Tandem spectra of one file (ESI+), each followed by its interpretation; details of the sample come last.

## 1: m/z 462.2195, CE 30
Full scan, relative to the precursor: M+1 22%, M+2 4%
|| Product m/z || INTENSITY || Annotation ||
|| 163.0605 || 1000 || C6H11O5+ ||
|| 93.0549 || 787 || C3H9O3+ ||
|| 255.1083 || 469 || C9H19O8+ ||
|| 145.0499 || 389 || C6H9O4+ ||
|| 91.0391 || 373 || C3H7O3+ ||
|| 85.0286 || 291 || C4H5O2+ ||
|| 127.0392 || 232 || C6H7O3+ ||
|| 97.0286 || 145 || C5H5O2+ ||
|| 75.0443 || 129 || C3H7O2+ ||
|| 462.2231 || 128 || C17H36NO13+ precursor ||
|| 61.0288 || 96 || C2H5O2+ ||
|| 57.0339 || 93 || C3H5O+ ||
|| 73.0286 || 59 || C3H5O2+ ||
|| 70.0653 || 52 ||  ||
Best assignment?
Likely formula C17H32O13 ([M+NH4]+, ion C17H36NO13+). Observed at 564 s.

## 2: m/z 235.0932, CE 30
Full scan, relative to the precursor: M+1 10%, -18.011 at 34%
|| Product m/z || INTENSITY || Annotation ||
|| 217.0824 || 1000 || C8H13N2O5+ (loss of H2O) ||
|| 120.0658 || 894 || C4H10NO3+ ||
|| 106.0501 || 812 || C3H8NO3+ ||
|| 130.0502 || 530 || C5H8NO3+ ||
|| 88.0395 || 513 || C3H6NO2+ ||
|| 60.0447 || 508 || C2H6NO+ ||
|| 84.0446 || 385 || C4H6NO+ ||
|| 102.0552 || 353 || C4H8NO2+ ||
|| 199.0718 || 224 || C8H11N2O4+ (loss of 2 H2O) ||
|| 74.0601 || 214 || C3H8NO+ ||
|| 218.0861 || 206 ||  ||
|| 148.0804 || 174 ||  ||
|| 131.0537 || 160 ||  ||
|| 147.0770 || 150 || C5H11N2O3+ (loss of C3H4O3) ||
Best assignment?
Tentatively aspartylthreonine, CC(O)C(NC(=O)C(N)CC(=O)O)C(=O)O or a related isomer (C8H14N2O6, [M+H]+). Class: Carboxylic acids and derivatives. Observed at 571 s.
Chance of each structure for C8H14N2O6 [M+H]+: aspartylthreonine, CC(O)C(NC(=O)C(N)CC(=O)O)C(=O)O, p=65% | not listed, p=35%

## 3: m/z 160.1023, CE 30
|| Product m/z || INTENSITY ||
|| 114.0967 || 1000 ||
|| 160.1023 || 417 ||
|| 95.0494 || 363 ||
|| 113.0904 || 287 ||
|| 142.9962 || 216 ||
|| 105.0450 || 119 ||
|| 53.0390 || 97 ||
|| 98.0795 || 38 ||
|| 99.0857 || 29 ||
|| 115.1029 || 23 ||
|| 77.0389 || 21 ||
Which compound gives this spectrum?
Precursor loses CH2O2 to 114.0967. Observed at 573 s.

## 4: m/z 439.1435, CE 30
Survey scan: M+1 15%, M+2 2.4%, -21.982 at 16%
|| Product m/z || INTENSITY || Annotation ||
|| 439.1431 || 1000 || C15H28NaO13+ precursor ||
|| 277.0901 || 205 || C9H18NaO8+ ||
|| 72.0810 || 8 ||  ||
|| 340.1001 || 8 ||  ||
|| 241.0318 || 6 ||  ||
|| 219.0801 || 5 ||  ||
Identity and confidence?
Ion formula probably C15H28NaO13+. This scan alone may not settle the call. Observed at 563 s.
Chance of each structure for C15H28O13 [M+Na]+: OCC(O)COC1OC(CO)C(OC2OC(CO)C(O)C(O)C2O)C(O)C1O, p=21% | OCC(O)COC1OC(C(O)CO)C(O)C1OC1OC(CO)C(O)C(O)C1O, p=7% | OCC(O)COC1OC(COC2OC(CO)C(O)C(O)C2O)C(O)C(O)C1O, p=4% | OCC(O)COC1OC(CO)C(O)C(O)C1OC1OC(CO)C(O)C(O)C1O, p=4% | not listed, p=64%

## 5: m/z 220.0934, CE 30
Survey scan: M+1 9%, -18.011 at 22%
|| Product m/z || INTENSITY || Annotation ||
|| 87.0555 || 1000 || C3H7N2O+ ||
|| 140.0346 || 754 || C6H6NO3+ (loss of CH8N2O2) ||
|| 186.0402 || 564 ||  ||
|| 106.0502 || 532 || C3H8NO3+ ||
|| 203.0668 || 472 || C7H11N2O5+ (loss of NH3) ||
|| 161.0564 || 381 || C5H9N2O4+ (loss of C2H5NO) ||
|| 202.0846 || 338 ||  ||
|| 145.0611 || 333 || C5H9N2O3+ (loss of C2H5NO2) ||
|| 88.0396 || 232 || C3H6NO2+ ||
|| 115.0505 || 228 || C4H7N2O2+ ||
|| 116.0344 || 174 || C4H6NO3+ ||
|| 143.0455 || 159 || C5H7N2O3+ (loss of C2H7NO2) ||
|| 185.0560 || 153 || C7H9N2O4+ (loss of H2O + NH3) ||
|| 60.0447 || 149 || C2H6NO+ ||
Which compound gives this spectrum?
Tentatively Asparaginyl-Serine, NC(=O)CC(N)C(=O)NC(CO)C(=O)O or a related isomer (C7H13N3O5, [M+H]+). Class: Carboxylic acids and derivatives. Observed at 573 s.
Chance of each structure for C7H13N3O5 [M+H]+: Asparaginyl-Serine, NC(=O)CC(N)C(=O)NC(CO)C(=O)O, p=69% | not listed, p=31%

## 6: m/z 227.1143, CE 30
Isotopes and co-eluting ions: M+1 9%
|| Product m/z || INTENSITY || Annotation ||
|| 110.0715 || 1000 || C5H8N3+ ||
|| 227.1152 || 281 || C9H15N4O3+ precursor ||
|| 209.1039 || 143 || C9H13N4O2+ (loss of H2O) ||
|| 181.1102 || 51 ||  ||
|| 138.0665 || 47 || C6H8N3O+ (loss of C3H7NO2) ||
|| 156.0772 || 45 || C6H10N3O2+ (loss of C3H5NO) ||
Which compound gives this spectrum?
Tentatively CC(NC(=O)C(N)Cc1cnc[nH]1)C(=O)O or a related isomer (C9H14N4O3, [M+H]+). Class: Carboxylic acids and derivatives. Observed at 567 s.

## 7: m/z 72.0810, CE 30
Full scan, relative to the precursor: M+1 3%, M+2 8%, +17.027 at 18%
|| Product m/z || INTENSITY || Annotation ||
|| 72.0809 || 1000 || C4H10N+ precursor ||
|| 55.0546 || 73 || C4H7+ (loss of NH3) ||
|| 57.0577 || 16 ||  ||
Best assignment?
Composition C4H10N+; not identified further. Observed at 568 s.

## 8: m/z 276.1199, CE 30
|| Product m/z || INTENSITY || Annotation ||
|| 84.0446 || 1000 || C4H6NO+ ||
|| 258.1322 || 697 ||  ||
|| 130.0503 || 458 || C5H8NO3+ ||
|| 241.0829 || 400 || C10H13N2O5+ (loss of H2O + NH3) ||
|| 259.1124 || 337 ||  ||
|| 242.0859 || 334 ||  ||
|| 129.0662 || 244 || C5H9N2O2+ ||
|| 85.0479 || 210 ||  ||
|| 147.0768 || 194 || C5H11N2O3+ ||
|| 223.0718 || 172 || C10H11N2O4+ (loss of 2 H2O + NH3) ||
|| 241.1037 || 160 ||  ||
|| 240.0980 || 130 || C10H14N3O4+ (loss of 2 H2O) ||
|| 224.0752 || 129 ||  ||
|| 83.0606 || 123 || C4H7N2+ ||
Which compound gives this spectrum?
Tentatively Gln-Glu, NC(=O)CCC(N)C(=O)NC(CCC(=O)O)C(=O)O or a related isomer (C10H17N3O6, [M+H]+). Class: Carboxylic acids and derivatives. The spectrum may be mixed. Observed at 568 s.
Chance of each structure for C10H17N3O6 [M+H]+: Gln-Glu, NC(=O)CCC(N)C(=O)NC(CCC(=O)O)C(=O)O, p=20% | not listed, p=80%

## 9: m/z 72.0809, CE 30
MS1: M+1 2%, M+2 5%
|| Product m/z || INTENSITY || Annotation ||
|| 72.0809 || 1000 || C4H10N+ precursor ||
|| 55.0546 || 80 || C4H7+ (loss of NH3) ||
|| 57.0576 || 20 ||  ||
Best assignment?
Composition C4H10N+; not identified further. Possibly formed in the source. Observed at 572 s.

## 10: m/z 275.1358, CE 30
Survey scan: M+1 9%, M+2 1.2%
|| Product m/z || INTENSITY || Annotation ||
|| 257.1251 || 1000 || C10H17N4O4+ (loss of H2O) ||
|| 84.0446 || 758 || C4H6NO+ ||
|| 241.0825 || 447 ||  ||
|| 258.1091 || 420 || C10H16N3O5+ (loss of NH3) ||
|| 130.0502 || 349 || C5H8NO3+ ||
|| 240.0985 || 316 || C10H14N3O4+ (loss of H2O + NH3) ||
|| 83.0606 || 274 || C4H7N2+ ||
|| 129.0661 || 247 || C5H9N2O2+ ||
|| 223.0719 || 166 ||  ||
|| 147.0768 || 152 || C5H11N2O3+ ||
|| 195.0770 || 90 || C9H11N2O3+ (loss of CH8N2O2) ||
|| 101.0712 || 76 || C4H9N2O+ ||
|| 213.0875 || 70 || C9H13N2O4+ (loss of CH6N2O) ||
|| 212.1036 || 63 || C9H14N3O3+ (loss of CH5NO2) ||
Which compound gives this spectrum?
Tentatively H-Gln-Gln-OH, NC(=O)CCC(N)C(=O)NC(CCC(N)=O)C(=O)O or a related isomer (C10H18N4O5, [M+H]+). Class: Carboxylic acids and derivatives. Observed at 565 s.
Chance of each structure for C10H18N4O5 [M+H]+: H-Gln-Gln-OH, NC(=O)CCC(N)C(=O)NC(CCC(N)=O)C(=O)O, p=42% | not listed, p=58%

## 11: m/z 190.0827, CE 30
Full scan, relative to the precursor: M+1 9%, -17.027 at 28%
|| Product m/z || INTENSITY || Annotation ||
|| 173.0562 || 1000 || C6H9N2O4+ (loss of NH3) ||
|| 133.0611 || 991 || C4H9N2O3+ (loss of C2H3NO) ||
|| 127.0504 || 306 || C5H7N2O2+ (loss of CH5NO2) ||
|| 87.0555 || 221 || C3H7N2O+ ||
|| 145.0612 || 120 || C5H9N2O3+ (loss of CH3NO) ||
|| 131.0903 || 80 ||  ||
|| 190.0841 || 73 || C6H12N3O4+ precursor ||
|| 60.0811 || 68 || C3H10N+ ||
|| 75.0554 || 67 || C2H7N2O+ ||
|| 85.0842 || 60 ||  ||
|| 155.0457 || 55 || C6H7N2O3+ (loss of H2O + NH3) ||
|| 84.0809 || 53 || C5H10N+ ||
|| 116.0343 || 53 || C4H6NO3+ (loss of C2H6N2O) ||
|| 88.0395 || 48 || C3H6NO2+ ||
Identity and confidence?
Tentatively Glycyl-asparagine, NCC(=O)NC(CC(N)=O)C(=O)O or a related isomer (C6H11N3O4, [M+H]+). Class: Carboxylic acids and derivatives. Observed at 573 s.
Chance of each structure for C6H11N3O4 [M+H]+: Glycyl-asparagine, NCC(=O)NC(CC(N)=O)C(=O)O, p=67% | not listed, p=33%

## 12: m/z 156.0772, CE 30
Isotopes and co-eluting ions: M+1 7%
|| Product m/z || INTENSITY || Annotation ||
|| 110.0716 || 1000 || C5H8N3+ (loss of CH2O2) ||
|| 156.0772 || 284 || C6H10N3O2+ precursor ||
|| 95.0606 || 60 || C5H7N2+ (loss of CH3NO2) ||
|| 83.0605 || 22 ||  ||
Identity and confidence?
Tentatively histidine, NC(Cc1c[nH]cn1)C(=O)O or a related isomer (C6H9N3O2, [M+H]+). Class: Carboxylic acids and derivatives. Observed at 572 s.
Chance of each structure for C6H9N3O2 [M+H]+: histidine, NC(Cc1c[nH]cn1)C(=O)O, p=47% | not listed, p=53%

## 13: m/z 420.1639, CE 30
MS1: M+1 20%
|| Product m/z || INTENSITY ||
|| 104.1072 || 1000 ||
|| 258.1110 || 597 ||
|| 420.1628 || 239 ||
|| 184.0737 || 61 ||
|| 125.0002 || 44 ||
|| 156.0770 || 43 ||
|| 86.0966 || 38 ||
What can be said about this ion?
Precursor loses C6H10O5 to 258.1110. By mass alone: 104.1072 C5H14NO+. Possible markers: 104.1072 (choline). Observed at 569 s.

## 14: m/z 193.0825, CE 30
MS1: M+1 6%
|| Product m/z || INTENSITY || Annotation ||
|| 60.0447 || 1000 || C2H6NO+ ||
|| 106.0501 || 406 || C3H8NO3+ (loss of C3H5NO2) ||
|| 175.0718 || 130 || C6H11N2O4+ (loss of H2O) ||
|| 193.0825 || 94 || C6H13N2O5+ precursor ||
|| 116.0344 || 30 ||  ||
What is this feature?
Tentatively H-ser-ser-oh, NC(CO)C(=O)NC(CO)C(=O)O or a related isomer (C6H12N2O5, [M+H]+). Class: Carboxylic acids and derivatives. Observed at 571 s.
Chance of each structure for C6H12N2O5 [M+H]+: H-ser-ser-oh, NC(CO)C(=O)NC(CO)C(=O)O, p=66% | not listed, p=34%

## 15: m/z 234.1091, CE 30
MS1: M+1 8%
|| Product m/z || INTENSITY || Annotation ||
|| 216.0987 || 1000 || C8H14N3O4+ (loss of H2O) ||
|| 106.0501 || 747 || C3H8NO3+ ||
|| 217.0825 || 649 || C8H13N2O5+ (loss of NH3) ||
|| 84.0446 || 341 || C4H6NO+ ||
|| 83.0605 || 232 || C4H7N2+ ||
|| 199.0720 || 152 || C8H11N2O4+ (loss of H2O + NH3) ||
|| 101.0712 || 141 || C4H9N2O+ ||
|| 133.0612 || 87 || C4H9N2O3+ ||
|| 234.1110 || 82 || C8H16N3O5+ precursor ||
|| 74.0602 || 71 || C3H8NO+ ||
|| 171.0765 || 68 || C7H11N2O3+ (loss of CH5NO2) ||
|| 60.0448 || 66 || C2H6NO+ ||
|| 198.0875 || 58 || C8H12N3O3+ (loss of 2 H2O) ||
|| 126.0551 || 40 || C6H8NO2+ ||
Identity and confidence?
Tentatively Glutaminyl-serine, NC(=O)CCC(N)C(=O)NC(CO)C(=O)O or a related isomer (C8H15N3O5, [M+H]+). Class: Carboxylic acids and derivatives. Observed at 568 s.
Chance of each structure for C8H15N3O5 [M+H]+: Glutaminyl-serine, NC(=O)CCC(N)C(=O)NC(CO)C(=O)O, p=54% | not listed, p=46%

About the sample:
Organism or sample type: Homo sapiens
Instrument: Thermo Q Exactive Plus Orbitrap
Sample metadata: time: time point 13; material: jejunum lumen supernatant; method: HILIC, positive mode; factor: Time point 13
Title: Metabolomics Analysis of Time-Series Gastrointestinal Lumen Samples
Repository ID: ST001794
